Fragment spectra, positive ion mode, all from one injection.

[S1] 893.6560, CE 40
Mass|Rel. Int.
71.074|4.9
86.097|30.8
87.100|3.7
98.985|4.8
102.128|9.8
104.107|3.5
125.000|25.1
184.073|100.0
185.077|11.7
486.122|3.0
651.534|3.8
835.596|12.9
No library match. Formula: undetermined. Fragments with one fitting formula: 102.128 C6H16N+, 86.097 C5H12N+. Retention time: 8.5 min.

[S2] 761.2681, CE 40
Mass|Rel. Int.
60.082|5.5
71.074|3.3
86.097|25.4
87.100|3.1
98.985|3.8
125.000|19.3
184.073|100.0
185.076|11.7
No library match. Formula: undetermined. Fragments with one fitting formula: 86.097 C5H12N+, 60.082 C3H10N+. The spectrum may be mixed. Retention time: 8.8 min.

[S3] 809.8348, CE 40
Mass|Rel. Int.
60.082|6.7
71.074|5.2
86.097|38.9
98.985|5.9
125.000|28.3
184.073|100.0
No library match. Formula: undetermined. Fragments with one fitting formula: 86.097 C5H12N+, 60.082 C3H10N+. The spectrum may be mixed. Retention time: 9.1 min.

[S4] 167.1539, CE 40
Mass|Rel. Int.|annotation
51.964|0.8|
70.066|1.3|C4H8N+ (loss of C6H11N)
84.081|1.0|C5H10N+ (loss of C5H9N)
84.960|8.4|
96.081|1.0|C6H10N+ (loss of C4H9N)
98.060|3.1|
98.097|2.1|C6H12N+ (loss of C4H7N)
102.971|1.0|
107.086|1.6|C8H11+ (loss of C2H8N2)
111.092|1.4|C6H11N2+ (loss of C4H8)
122.097|1.6|C8H12N+ (loss of C2H7N)
123.091|1.4|C7H11N2+ (loss of C3H8)
124.099|1.2|
125.071|7.2|
125.107|3.8|C7H13N2+ (loss of C3H6)
126.128|1.7|C8H16N+ (loss of C2H3N)
138.115|2.9|
139.122|7.8|C8H15N2+ (loss of C2H4)
149.023|2.3|
167.154|100.0|precursor
Composition C10H19N2+; not identified further. Estimated probability 0.99. Retention time: 8.9 min.

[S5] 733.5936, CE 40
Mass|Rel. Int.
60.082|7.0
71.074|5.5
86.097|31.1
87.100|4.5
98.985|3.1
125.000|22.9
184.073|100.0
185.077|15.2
Lipid PC O-33:1 (C41H82NO7P, [M+H]+); chains and positions are not fixed. The selected precursor is its M+1 isotope peak. Estimated probability 0.92. Retention time: 9.0 min.

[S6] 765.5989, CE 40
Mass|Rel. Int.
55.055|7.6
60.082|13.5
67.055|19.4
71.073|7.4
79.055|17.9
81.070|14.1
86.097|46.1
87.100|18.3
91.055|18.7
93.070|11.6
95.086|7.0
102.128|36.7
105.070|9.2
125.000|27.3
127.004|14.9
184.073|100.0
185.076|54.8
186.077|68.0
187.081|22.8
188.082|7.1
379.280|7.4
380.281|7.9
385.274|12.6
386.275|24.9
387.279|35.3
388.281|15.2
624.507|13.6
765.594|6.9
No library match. Formula: undetermined. Fragments with one fitting formula: 127.004 C5H3O4+, 105.070 C8H9+, 102.128 C6H16N+, 95.086 C7H11+, 93.070 C7H9+, 91.055 C7H7+, 86.097 C5H12N+, 81.070 C6H9+, 79.055 C6H7+, 67.055 C5H7+, 60.082 C3H10N+, 55.055 C4H7+. Possible markers: 91.055 (benzyl or tropylium). The spectrum may be mixed. Retention time: 8.9 min.

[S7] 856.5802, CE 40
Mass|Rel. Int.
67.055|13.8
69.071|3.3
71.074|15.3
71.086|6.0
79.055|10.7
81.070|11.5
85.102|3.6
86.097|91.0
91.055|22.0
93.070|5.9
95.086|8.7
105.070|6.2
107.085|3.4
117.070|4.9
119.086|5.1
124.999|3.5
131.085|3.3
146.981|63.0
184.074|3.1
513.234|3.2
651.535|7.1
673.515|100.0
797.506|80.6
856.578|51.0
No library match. Formula: undetermined. Fragments with one fitting formula: 119.086 C9H11+, 105.070 C8H9+, 95.086 C7H11+, 93.070 C7H9+, 91.055 C7H7+, 86.097 C5H12N+, 81.070 C6H9+, 79.055 C6H7+, 71.086 C5H11+, 67.055 C5H7+. Possible markers: 91.055 (benzyl or tropylium). Retention time: 8.7 min.

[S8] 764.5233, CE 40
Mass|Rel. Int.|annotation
55.055|8.8|C4H7+
57.071|13.5|C4H9+
60.082|9.6|C3H10N+
67.055|38.7|C5H7+
69.071|8.7|C5H9+
79.055|40.6|C6H7+
81.070|21.9|C6H9+
86.097|44.7|C5H12N+
87.100|13.0|
91.055|46.7|C7H7+
92.058|10.9|
93.070|27.9|C7H9+
95.086|20.7|C7H11+
105.070|20.2|C8H9+
107.086|11.1|C8H11+
117.070|10.6|C9H9+
119.086|12.7|C9H11+
125.000|25.0|C2H6O4P+
131.086|10.2|C10H11+
184.073|100.0|
185.077|40.7|
186.077|41.3|C8H12NO4+
378.276|11.6|C19H41NO4P+
379.281|15.9|
385.274|26.7|
386.276|57.3|
387.279|36.9|C24H37NO3+•
623.502|56.0|
Ion formula probably C43H75NO8P+. Likely class: Glycerophospholipids. Estimated probability 0.79. The spectrum may be mixed. Retention time: 8.6 min.

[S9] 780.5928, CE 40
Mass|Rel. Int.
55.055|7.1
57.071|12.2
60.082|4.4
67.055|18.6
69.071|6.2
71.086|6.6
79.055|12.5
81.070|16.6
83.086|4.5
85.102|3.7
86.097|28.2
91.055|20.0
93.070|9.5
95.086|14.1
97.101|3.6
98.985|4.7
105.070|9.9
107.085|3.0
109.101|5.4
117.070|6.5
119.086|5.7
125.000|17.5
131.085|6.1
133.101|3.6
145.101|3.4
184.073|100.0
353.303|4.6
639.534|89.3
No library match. Formula: undetermined. Fragments with one fitting formula: 131.085 C10H11+, 119.086 C9H11+, 117.070 C9H9+, 109.101 C8H13+, 105.070 C8H9+, 95.086 C7H11+, 93.070 C7H9+, 91.055 C7H7+, 86.097 C5H12N+, 81.070 C6H9+, 79.055 C6H7+, 71.086 C5H11+, 69.071 C5H9+, 67.055 C5H7+, 57.071 C4H9+, 55.055 C4H7+. Possible markers: 91.055 (benzyl or tropylium). The spectrum may be mixed. Retention time: 8.5 min.

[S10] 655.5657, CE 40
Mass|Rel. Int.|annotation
53.039|11.6|C4H5+
55.019|12.5|C3H3O+
55.055|24.8|C4H7+
57.071|71.0|C4H9+
67.055|95.6|C5H7+
68.059|22.1|
69.070|16.0|C5H9+
71.086|37.8|C5H11+
79.055|60.0|C6H7+
81.070|64.8|C6H9+
82.074|14.8|
83.086|18.8|C6H11+
85.102|22.3|C6H13+
91.055|100.0|C7H7+
92.058|22.6|
93.070|36.9|C7H9+
95.086|51.1|C7H11+
96.089|12.6|
97.102|15.5|C7H13+
105.070|41.1|C8H9+
109.101|25.9|C8H13+
117.070|20.3|C9H9+
119.086|30.4|C9H11+
131.086|17.1|C10H11+
203.180|13.9|C15H23+
369.335|67.7|C23H45O3+
393.105|11.8|
440.339|11.9|
Ion formula probably C43H75O4+. Retention time: 9.0 min.

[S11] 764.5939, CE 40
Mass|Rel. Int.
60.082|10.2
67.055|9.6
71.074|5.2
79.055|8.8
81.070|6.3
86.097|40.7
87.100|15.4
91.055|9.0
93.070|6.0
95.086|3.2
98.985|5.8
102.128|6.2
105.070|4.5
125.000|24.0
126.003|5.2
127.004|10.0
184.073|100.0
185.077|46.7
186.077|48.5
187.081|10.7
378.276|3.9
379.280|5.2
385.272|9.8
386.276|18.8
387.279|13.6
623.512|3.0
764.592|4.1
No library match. Formula: undetermined. Fragments with one fitting formula: 102.128 C6H16N+, 93.070 C7H9+, 91.055 C7H7+, 86.097 C5H12N+, 81.070 C6H9+, 79.055 C6H7+, 67.055 C5H7+, 60.082 C3H10N+. Retention time: 8.9 min.

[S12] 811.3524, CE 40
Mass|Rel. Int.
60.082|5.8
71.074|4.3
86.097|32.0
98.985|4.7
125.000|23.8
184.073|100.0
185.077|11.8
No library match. Formula: undetermined. Fragments with one fitting formula: 86.097 C5H12N+, 60.082 C3H10N+. The spectrum may be mixed. Retention time: 9.1 min.

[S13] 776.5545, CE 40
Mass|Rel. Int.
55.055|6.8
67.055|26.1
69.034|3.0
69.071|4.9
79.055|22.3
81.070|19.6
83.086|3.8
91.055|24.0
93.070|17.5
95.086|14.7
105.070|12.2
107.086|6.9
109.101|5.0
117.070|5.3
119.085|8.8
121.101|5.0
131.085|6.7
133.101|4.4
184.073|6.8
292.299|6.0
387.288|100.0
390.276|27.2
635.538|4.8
Ion formula probably C45H77NO7P+. Likely class: Glycerophospholipids. The selected precursor is its M+2 isotope peak. Estimated probability 0.87. Retention time: 8.8 min.

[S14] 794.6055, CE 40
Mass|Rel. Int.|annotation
57.071|15.8|C4H9+
67.055|20.1|C5H7+
68.058|3.4|
69.071|5.1|C5H9+
71.086|9.2|C5H11+
79.055|15.3|C6H7+
80.058|4.7|
81.070|12.2|C6H9+
82.074|3.7|
83.086|3.2|
85.102|5.1|C6H13+
86.097|9.9|C5H12N+
91.055|22.4|C7H7+
92.058|6.9|
93.070|9.3|C7H9+
94.074|3.4|
95.086|11.9|C7H11+
96.089|3.3|
105.070|8.8|C8H9+
109.101|4.4|C8H13+
117.070|7.1|C9H9+
119.086|5.0|C9H11+
125.000|6.6|C2H6O4P+
131.086|5.9|C10H11+
184.073|35.4|
651.534|7.3|
652.538|11.1|
653.541|100.0|
Likely the lipid PC O-38:5 (C46H84NO7P, [M+H]+). This scan alone may not settle the call. Estimated probability 0.88. The spectrum may be mixed. Retention time: 9.0 min.

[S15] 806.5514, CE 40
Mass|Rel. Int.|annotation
60.082|5.7|C3H10N+
71.074|4.1|
86.097|27.4|C5H12N+
98.985|3.8|
125.000|20.4|C2H6O4P+
184.073|100.0|
651.534|5.9|C36H76O7P+ (loss of C6H5NO4)
Ion C42H81NO11P+, likely [M+H]+ of C42H80NO11P; structure open. Likely class: Glycerophospholipids. Estimated probability 0.79. The spectrum may be mixed. Retention time: 9.0 min.

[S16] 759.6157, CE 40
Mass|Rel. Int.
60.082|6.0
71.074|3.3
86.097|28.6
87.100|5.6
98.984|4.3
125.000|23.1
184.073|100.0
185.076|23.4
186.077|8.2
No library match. Formula: undetermined. Fragments with one fitting formula: 86.097 C5H12N+, 60.082 C3H10N+. The spectrum may be mixed. Retention time: 8.8 min.

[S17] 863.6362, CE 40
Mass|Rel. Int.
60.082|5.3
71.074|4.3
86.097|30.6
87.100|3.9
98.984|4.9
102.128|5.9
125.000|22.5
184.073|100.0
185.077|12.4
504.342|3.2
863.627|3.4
A weak lead: PC 42:6, C50H88NO8P, [M+H]+. The selected precursor is its M+1 isotope peak. Estimated probability 0.69. Retention time: 8.9 min.

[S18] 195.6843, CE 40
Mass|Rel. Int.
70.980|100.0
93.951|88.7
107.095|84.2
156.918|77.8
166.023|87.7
Likely inorganic or metal-containing ion. Estimated probability 0.65. The spectrum may be mixed. Retention time: 8.6 min.

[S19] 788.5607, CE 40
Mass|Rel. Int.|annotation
60.082|6.9|C3H10N+
71.074|4.3|
86.097|30.9|C5H12N+
87.100|6.7|
98.984|5.0|
125.000|24.1|
184.073|100.0|
185.076|24.6|
186.077|9.7|
Ion formula probably C44H80NNaO7P+. Likely class: Glycerophospholipids. Estimated probability 0.89. The spectrum may be mixed. Retention time: 9.1 min.

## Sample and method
Organism or sample type: Mus musculus
Instrument: Thermo Q Exactive Plus Orbitrap
Study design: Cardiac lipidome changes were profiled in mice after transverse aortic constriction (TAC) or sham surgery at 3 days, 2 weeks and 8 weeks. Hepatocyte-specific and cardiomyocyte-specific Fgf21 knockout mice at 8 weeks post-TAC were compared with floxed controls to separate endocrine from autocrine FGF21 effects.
Method: positive ion mode, reversed phase C18
Treatment: transverse aortic constriction
Material: heart
Time: 2 weeks post-surgery
Genotype: Fgf21 floxed control (wild type)
Dataset: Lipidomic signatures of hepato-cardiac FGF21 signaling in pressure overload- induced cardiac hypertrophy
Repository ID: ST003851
